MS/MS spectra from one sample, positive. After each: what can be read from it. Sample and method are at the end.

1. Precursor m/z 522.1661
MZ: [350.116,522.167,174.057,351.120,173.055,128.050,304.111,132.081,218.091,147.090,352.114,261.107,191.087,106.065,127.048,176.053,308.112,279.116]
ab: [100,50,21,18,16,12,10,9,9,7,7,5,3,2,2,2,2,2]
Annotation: Likely formula C22H27N5O8S ([M+H]+, ion C22H28N5O8S+). Class: Carboxylic acids and derivatives. (p = 0.79). Eluted at 3.1 min.
Peak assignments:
m/z 522.167 C22H28N5O8S+ (precursor)
m/z 352.114 C15H18N3O7+
m/z 350.116 C16H20N3O4S+
m/z 304.111 C15H18N3O2S+
m/z 261.107 C10H17N2O6+
m/z 218.091 C11H12N3O2+
m/z 174.057 C7H12NO2S+
m/z 173.055 C6H9N2O4+
m/z 132.081 C9H10N+
Structure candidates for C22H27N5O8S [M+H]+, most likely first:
0.19 CC1(C)SC(CNC(=O)C(NC(=O)N2CCN(CC(=O)O)C(=O)C2=O)c2ccccc2)NC1C(=O)O (in silico)
0.81 something else

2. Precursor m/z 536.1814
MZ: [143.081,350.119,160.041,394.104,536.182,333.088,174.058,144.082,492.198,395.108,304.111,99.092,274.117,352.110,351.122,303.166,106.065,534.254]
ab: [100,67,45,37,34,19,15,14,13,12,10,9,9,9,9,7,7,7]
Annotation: Likely CCN1CCN(C(=O)NC(C(=O)NC(C(=O)O)C2NC(C(=O)O)C(C)(C)S2)c2ccccc2)C(=O)C1=O or a close isomer (C23H29N5O8S, [M+H]+). Class: Carboxylic acids and derivatives. (p = 0.73). Eluted at 3.2 min.
Peak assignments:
m/z 536.182 C23H30N5O8S+ (precursor)
m/z 352.110 C19H18N3O2S+
m/z 350.119 C21H20NO2S+
m/z 304.111 C15H18N3O2S+
m/z 303.166 C12H23N4O5+
m/z 174.058 C7H12NO2S+
m/z 143.081 C6H11N2O2+
m/z 106.065 C7H8N+
m/z 99.092 C5H11N2+
Structure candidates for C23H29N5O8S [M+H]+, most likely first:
0.73 CCN1CCN(C(=O)NC(C(=O)NC(C(=O)O)C2NC(C(=O)O)C(C)(C)S2)c2ccccc2)C(=O)C1=O
0.27 something else

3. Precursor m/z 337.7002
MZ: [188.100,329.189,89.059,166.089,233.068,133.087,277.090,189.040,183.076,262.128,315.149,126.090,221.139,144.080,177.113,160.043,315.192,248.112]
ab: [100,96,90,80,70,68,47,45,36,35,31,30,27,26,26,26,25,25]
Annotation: By mass alone: 89.059 C4H9O2+. Eluted at 3.2 min.

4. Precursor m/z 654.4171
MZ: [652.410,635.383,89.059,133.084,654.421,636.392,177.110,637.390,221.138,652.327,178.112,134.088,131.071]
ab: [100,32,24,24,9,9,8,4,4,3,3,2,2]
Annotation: Tentatively HO-PEG14-OH, OCCOCCOCCOCCOCCOCCOCCOCCOCCOCCOCCOCCOCCOCCO (C28H58O15, [M+NH4]+). The selected precursor is its M+2 isotope peak. (p = 0.64). Eluted at 3.2 min.

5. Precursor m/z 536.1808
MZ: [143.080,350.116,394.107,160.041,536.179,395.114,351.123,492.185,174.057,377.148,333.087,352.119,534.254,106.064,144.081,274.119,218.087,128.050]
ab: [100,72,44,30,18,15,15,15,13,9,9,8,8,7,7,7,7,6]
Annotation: Likely CCN1CCN(C(=O)NC(C(=O)NC(C(=O)O)C2NC(C(=O)O)C(C)(C)S2)c2ccccc2)C(=O)C1=O or a close isomer (C23H29N5O8S, [M+H]+). Class: Carboxylic acids and derivatives. (p = 0.74). Eluted at 3.2 min.
Peak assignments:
m/z 536.179 C23H30N5O8S+ (precursor)
m/z 394.107 C17H20N3O6S+
m/z 350.116 C16H20N3O4S+
m/z 333.087 C11H17N4O6S+
m/z 218.087 C6H12N5O4+
m/z 143.080 C6H11N2O2+
m/z 128.050 C9H6N+
Structure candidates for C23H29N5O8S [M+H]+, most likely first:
0.74 CCN1CCN(C(=O)NC(C(=O)NC(C(=O)O)C2NC(C(=O)O)C(C)(C)S2)c2ccccc2)C(=O)C1=O
0.26 something else

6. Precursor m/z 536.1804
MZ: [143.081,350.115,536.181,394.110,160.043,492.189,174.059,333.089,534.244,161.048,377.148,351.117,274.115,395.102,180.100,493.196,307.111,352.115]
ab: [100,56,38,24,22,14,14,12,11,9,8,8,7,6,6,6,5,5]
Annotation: Likely CCN1CCN(C(=O)NC(C(=O)NC(C(=O)O)C2NC(C(=O)O)C(C)(C)S2)c2ccccc2)C(=O)C1=O or a close isomer (C23H29N5O8S, [M+H]+). Class: Carboxylic acids and derivatives. (p = 0.72). Eluted at 3.2 min.
Peak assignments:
m/z 536.181 C23H30N5O8S+ (precursor)
m/z 492.189 C22H30N5O6S+
m/z 395.102 C16H19N4O6S+
m/z 333.089 C16H17N2O4S+
m/z 307.111 C15H19N2O3S+
m/z 274.115 C9H16N5O5+
m/z 160.043 C6H10NO2S+
m/z 143.081 C6H11N2O2+
Structure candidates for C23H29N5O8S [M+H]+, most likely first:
0.72 CCN1CCN(C(=O)NC(C(=O)NC(C(=O)O)C2NC(C(=O)O)C(C)(C)S2)c2ccccc2)C(=O)C1=O
0.28 something else

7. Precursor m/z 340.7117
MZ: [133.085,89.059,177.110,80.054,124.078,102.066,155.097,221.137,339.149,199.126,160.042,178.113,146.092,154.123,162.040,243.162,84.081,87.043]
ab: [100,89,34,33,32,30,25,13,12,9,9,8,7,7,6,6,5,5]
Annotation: By mass alone: 89.059 C4H9O2+, 84.081 C5H10N+. Eluted at 3.2 min.

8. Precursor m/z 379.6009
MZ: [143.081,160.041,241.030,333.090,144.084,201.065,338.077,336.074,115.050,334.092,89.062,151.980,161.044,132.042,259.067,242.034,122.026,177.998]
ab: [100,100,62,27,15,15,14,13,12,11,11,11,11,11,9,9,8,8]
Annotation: By mass alone: 143.081 C6H11N2O2+, 115.050 C4H7N2O2+. Eluted at 3.3 min.

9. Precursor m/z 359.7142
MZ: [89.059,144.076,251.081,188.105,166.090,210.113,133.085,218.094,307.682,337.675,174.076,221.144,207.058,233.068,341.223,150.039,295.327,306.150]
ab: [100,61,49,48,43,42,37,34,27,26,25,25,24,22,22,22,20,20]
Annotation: By mass alone: 144.076 C5H10N3O2+, 89.059 C4H9O2+. Eluted at 3.3 min.

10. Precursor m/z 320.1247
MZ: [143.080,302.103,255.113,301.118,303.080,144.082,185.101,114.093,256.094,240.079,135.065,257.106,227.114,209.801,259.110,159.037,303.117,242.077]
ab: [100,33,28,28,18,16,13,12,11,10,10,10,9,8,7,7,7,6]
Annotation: Best ion formula, uncertain: C15H18N3O5+. Eluted at 3.3 min.

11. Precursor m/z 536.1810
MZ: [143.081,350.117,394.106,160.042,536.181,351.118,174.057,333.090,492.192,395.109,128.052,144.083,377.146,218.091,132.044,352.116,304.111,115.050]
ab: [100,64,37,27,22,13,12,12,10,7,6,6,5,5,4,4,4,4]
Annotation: Likely CCN1CCN(C(=O)NC(C(=O)NC(C(=O)O)C2NC(C(=O)O)C(C)(C)S2)c2ccccc2)C(=O)C1=O or a close isomer (C23H29N5O8S, [M+H]+). (p = 0.75). Eluted at 3.3 min.
Peak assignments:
m/z 536.181 C23H30N5O8S+ (precursor)
m/z 492.192 C22H30N5O6S+
m/z 394.106 C17H20N3O6S+
m/z 350.117 C16H20N3O4S+
m/z 333.090 C16H17N2O4S+
m/z 304.111 C15H18N3O2S+
m/z 218.091 C11H12N3O2+
m/z 174.057 C7H12NO2S+
m/z 160.042 C6H10NO2S+
m/z 143.081 C6H11N2O2+
m/z 132.044 C8H6NO+
m/z 128.052 C6H10NS+
m/z 115.050 C4H7N2O2+
Structure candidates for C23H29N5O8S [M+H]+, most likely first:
0.75 CCN1CCN(C(=O)NC(C(=O)NC(C(=O)O)C2NC(C(=O)O)C(C)(C)S2)c2ccccc2)C(=O)C1=O
0.25 something else

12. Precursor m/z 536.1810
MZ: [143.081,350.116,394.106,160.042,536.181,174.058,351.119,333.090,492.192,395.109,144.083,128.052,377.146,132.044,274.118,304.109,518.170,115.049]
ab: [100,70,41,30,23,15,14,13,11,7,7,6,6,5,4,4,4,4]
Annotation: Likely CCN1CCN(C(=O)NC(C(=O)NC(C(=O)O)C2NC(C(=O)O)C(C)(C)S2)c2ccccc2)C(=O)C1=O or a close isomer (C23H29N5O8S, [M+H]+). (p = 0.75). Eluted at 3.3 min.
Peak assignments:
m/z 536.181 C23H30N5O8S+ (precursor)
m/z 492.192 C22H30N5O6S+
m/z 394.106 C17H20N3O6S+
m/z 377.146 C17H21N4O6+
m/z 350.116 C16H20N3O4S+
m/z 333.090 C16H17N2O4S+
m/z 174.058 C7H12NO2S+
m/z 160.042 C6H10NO2S+
m/z 143.081 C6H11N2O2+
m/z 132.044 C8H6NO+
m/z 128.052 C6H10NS+
Structure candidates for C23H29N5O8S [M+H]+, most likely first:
0.75 CCN1CCN(C(=O)NC(C(=O)NC(C(=O)O)C2NC(C(=O)O)C(C)(C)S2)c2ccccc2)C(=O)C1=O
0.25 something else

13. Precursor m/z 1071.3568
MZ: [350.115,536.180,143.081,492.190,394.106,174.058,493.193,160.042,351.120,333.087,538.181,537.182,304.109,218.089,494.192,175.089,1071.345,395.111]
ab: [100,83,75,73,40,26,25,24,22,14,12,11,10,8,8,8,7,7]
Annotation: Best ion formula, uncertain: C46H59N10O16S2+. (p = 0.87). Eluted at 3.3 min.
Peak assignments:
m/z 1071.345 C46H59N10O16S2+ (precursor)
m/z 175.089 C7H15N2OS+
m/z 174.058 C7H12NO2S+
m/z 160.042 C6H10NO2S+
m/z 143.081 C6H11N2O2+

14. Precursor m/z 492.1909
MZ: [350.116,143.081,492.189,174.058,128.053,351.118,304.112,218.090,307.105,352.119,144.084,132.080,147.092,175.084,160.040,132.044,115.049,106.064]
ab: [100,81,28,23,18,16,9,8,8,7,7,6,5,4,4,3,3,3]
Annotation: [M+H]+ of C22H29N5O6S, probably CCN1CCN(C(=O)NC(C(=O)NCC2NC(C(=O)O)C(C)(C)S2)c2ccccc2)C(=O)C1=O. (p = 0.76). Eluted at 3.3 min.
Peak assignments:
m/z 492.189 C22H30N5O6S+ (precursor)
m/z 350.116 C16H20N3O4S+ from *C(=O)NC(C(=O)NCC1NC(C(=O)O)C(C)(C)S1)c1ccccc1
m/z 307.105 C10H19N4O5S+
m/z 304.112 C15H18N3O2S+
m/z 174.058 C7H12NO2S+ from *CC1NC(C(=O)O)C(C)(C)S1
m/z 147.092 C9H11N2+
m/z 143.081 C6H11N2O2+ from *N1CCN(CC)C(=O)C1=O
m/z 132.080 C9H10N+
m/z 128.053 C6H10NS+
Structure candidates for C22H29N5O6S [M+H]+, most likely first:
0.76 CCN1CCN(C(=O)NC(C(=O)NCC2NC(C(=O)O)C(C)(C)S2)c2ccccc2)C(=O)C1=O
0.24 something else

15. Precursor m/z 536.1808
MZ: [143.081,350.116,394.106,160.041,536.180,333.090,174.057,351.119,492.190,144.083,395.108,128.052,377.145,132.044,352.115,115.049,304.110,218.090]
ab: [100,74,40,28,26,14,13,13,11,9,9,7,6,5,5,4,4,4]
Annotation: Likely CCN1CCN(C(=O)NC(C(=O)NC(C(=O)O)C2NC(C(=O)O)C(C)(C)S2)c2ccccc2)C(=O)C1=O or a close isomer (C23H29N5O8S, [M+H]+). (p = 0.75). Eluted at 3.4 min.
Peak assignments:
m/z 536.180 C23H30N5O8S+ (precursor)
m/z 492.190 C22H30N5O6S+
m/z 394.106 C17H20N3O6S+
m/z 377.145 C17H21N4O6+
m/z 350.116 C16H20N3O4S+
m/z 333.090 C16H17N2O4S+
m/z 174.057 C7H12NO2S+
m/z 160.041 C6H10NO2S+
m/z 143.081 C6H11N2O2+
m/z 132.044 C8H6NO+
m/z 128.052 C6H10NS+
m/z 115.049 C4H7N2O2+
Structure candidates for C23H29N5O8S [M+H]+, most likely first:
0.75 CCN1CCN(C(=O)NC(C(=O)NC(C(=O)O)C2NC(C(=O)O)C(C)(C)S2)c2ccccc2)C(=O)C1=O
0.25 something else

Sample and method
Source: Homo sapiens
Instrument: maXis impact HD
Material: stool (fecal swab)
Extract: 90% ethanol-water
Method: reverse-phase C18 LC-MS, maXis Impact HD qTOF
Dataset: American Gut Phase 1 - Metabolomics
